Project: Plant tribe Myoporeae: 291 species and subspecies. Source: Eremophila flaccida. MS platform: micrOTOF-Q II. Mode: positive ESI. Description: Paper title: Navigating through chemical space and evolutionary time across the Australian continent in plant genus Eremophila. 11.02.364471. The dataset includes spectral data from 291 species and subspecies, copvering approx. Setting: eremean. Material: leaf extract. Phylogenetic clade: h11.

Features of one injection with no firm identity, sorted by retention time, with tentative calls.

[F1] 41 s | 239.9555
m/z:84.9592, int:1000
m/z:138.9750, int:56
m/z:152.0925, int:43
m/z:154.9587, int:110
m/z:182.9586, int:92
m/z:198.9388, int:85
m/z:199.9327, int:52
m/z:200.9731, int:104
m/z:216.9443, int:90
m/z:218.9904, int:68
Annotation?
Likely inorganic or metal-containing ion.

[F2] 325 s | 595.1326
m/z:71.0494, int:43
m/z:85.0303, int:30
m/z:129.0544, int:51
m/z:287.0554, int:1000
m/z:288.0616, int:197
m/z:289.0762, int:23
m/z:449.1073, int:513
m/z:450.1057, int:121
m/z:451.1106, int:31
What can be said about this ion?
Best ion formula, uncertain: C26H27O16+. This scan alone may not settle the call.
Fragment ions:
m/z 449.1073 C21H21O11+ (loss of C5H6O5)
m/z 287.0554 C15H11O6+
m/z 129.0544 C6H9O3+
m/z 71.0494 C4H7O+

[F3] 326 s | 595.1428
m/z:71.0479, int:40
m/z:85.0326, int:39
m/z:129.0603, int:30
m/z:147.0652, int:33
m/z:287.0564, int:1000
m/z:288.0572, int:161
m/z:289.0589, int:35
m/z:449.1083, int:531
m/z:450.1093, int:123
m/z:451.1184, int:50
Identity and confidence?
C30H27O13+; most likely C30H26O13 as [M+H]+. No structure assigned.
Fragment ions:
m/z 449.1083 C21H21O11+ (loss of C9H6O2)
m/z 287.0564 C15H11O6+
Chance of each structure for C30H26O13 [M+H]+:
0.10 Tiliroside, O=C(C=Cc1ccc(O)cc1)OCC1OC(Oc2c(-c3ccc(O)cc3)oc3cc(O)cc(O)c3c2=O)C(O)C(O)C1O
0.05 buddlenoid A, O=C(C=Cc1ccc(O)cc1)OCC1OC(Oc2cc(O)c3c(=O)c(O)c(-c4ccc(O)cc4)oc3c2)C(O)C(O)C1O
0.04 O=C(C=Cc1ccc(O)cc1)OCC1OC(Oc2cc3c(O)cc(=O)cc-3oc2-c2ccc(O)c(O)c2)C(O)C(O)C1O
0.03 7-O-(4-Hydroxycinnamoyl) astragalin, O=C(C=Cc1ccc(O)cc1)Oc1cc(O)c2c(=O)c(OC3OC(CO)C(O)C(O)C3O)c(-c3ccc(O)cc3)oc2c1
0.78 not listed

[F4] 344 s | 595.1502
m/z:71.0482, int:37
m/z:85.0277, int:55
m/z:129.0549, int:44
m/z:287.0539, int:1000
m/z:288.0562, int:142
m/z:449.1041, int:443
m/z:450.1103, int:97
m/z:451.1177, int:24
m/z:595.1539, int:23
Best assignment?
C30H27O13+; most likely C30H26O13 as [M+H]+. No structure assigned.
Fragment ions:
m/z 287.0539 C15H11O6+
m/z 129.0549 C6H9O3+
m/z 85.0277 C4H5O2+
Chance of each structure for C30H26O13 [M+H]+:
0.10 Tiliroside, O=C(C=Cc1ccc(O)cc1)OCC1OC(Oc2c(-c3ccc(O)cc3)oc3cc(O)cc(O)c3c2=O)C(O)C(O)C1O
0.05 buddlenoid A, O=C(C=Cc1ccc(O)cc1)OCC1OC(Oc2cc(O)c3c(=O)c(O)c(-c4ccc(O)cc4)oc3c2)C(O)C(O)C1O
0.04 O=C(C=Cc1ccc(O)cc1)OCC1OC(Oc2cc3c(O)cc(=O)cc-3oc2-c2ccc(O)c(O)c2)C(O)C(O)C1O
0.03 7-O-(4-Hydroxycinnamoyl) astragalin, O=C(C=Cc1ccc(O)cc1)Oc1cc(O)c2c(=O)c(OC3OC(CO)C(O)C(O)C3O)c(-c3ccc(O)cc3)oc2c1
0.78 not listed

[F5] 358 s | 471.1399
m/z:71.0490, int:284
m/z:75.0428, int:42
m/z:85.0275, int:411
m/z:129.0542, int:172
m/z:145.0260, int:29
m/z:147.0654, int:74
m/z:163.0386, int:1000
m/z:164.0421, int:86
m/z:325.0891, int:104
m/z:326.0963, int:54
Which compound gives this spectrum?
Likely metal adduct ion.

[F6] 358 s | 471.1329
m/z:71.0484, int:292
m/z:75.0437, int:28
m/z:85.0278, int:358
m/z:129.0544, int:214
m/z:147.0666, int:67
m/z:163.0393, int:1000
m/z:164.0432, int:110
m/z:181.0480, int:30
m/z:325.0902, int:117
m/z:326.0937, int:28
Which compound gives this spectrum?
Likely metal adduct ion.

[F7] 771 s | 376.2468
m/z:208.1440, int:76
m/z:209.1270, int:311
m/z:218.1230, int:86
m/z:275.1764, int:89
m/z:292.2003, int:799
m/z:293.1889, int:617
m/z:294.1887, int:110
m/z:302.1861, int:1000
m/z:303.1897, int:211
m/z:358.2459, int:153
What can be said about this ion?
Best ion formula, uncertain: C22H34NO4+. This scan alone may not settle the call.
Fragment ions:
m/z 293.1889 C21H25O+ (loss of CH9NO3)
m/z 275.1764 C21H23+ (loss of CH11NO4)

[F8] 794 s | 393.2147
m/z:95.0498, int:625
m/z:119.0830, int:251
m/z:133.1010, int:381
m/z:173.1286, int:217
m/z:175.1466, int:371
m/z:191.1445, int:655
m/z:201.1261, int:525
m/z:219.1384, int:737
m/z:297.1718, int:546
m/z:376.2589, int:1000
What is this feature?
Best ion formula, uncertain: C24H29N2O3+. The call may need more than this one scan.
Fragment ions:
m/z 219.1384 C14H19O2+ (loss of C10H10N2O)
m/z 201.1261 C14H17O+ (loss of C10H12N2O2)
m/z 191.1445 C13H19O+
m/z 175.1466 C13H19+
m/z 173.1286 C8H17N2O2+
m/z 133.1010 C10H13+
m/z 119.0830 C4H11N2O2+
m/z 95.0498 C6H7O+
Chance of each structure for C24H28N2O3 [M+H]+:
0.38 Alternarizine A, CC(C)=CCOc1ccc(CC2NC(=O)C(Cc3ccccc3)N(C)C2=O)cc1
0.62 not listed
